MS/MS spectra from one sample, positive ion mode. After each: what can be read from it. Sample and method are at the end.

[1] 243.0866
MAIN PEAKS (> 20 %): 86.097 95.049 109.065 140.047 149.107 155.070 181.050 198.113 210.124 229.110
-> Fragments with one fitting formula: 155.070 C8H11O3+, 109.065 C7H9O+, 95.049 C6H7O+. No formula scored well. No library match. Retention 92 s.

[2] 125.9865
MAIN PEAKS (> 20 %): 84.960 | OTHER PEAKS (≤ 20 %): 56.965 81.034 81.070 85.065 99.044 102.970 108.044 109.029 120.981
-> Probably not a sample metabolite as such: calcium adduct ion, CaC3H4NO2+. Estimated probability 0.65. Retention 92 s.

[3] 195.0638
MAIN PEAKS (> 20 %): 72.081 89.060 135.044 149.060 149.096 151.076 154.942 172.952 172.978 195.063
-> Fragments with one fitting formula: 89.060 C4H9O2+. Commonly read as 89.060 (polyethylene glycol unit), though other structures fit. No formula scored well. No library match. Retention 93 s.

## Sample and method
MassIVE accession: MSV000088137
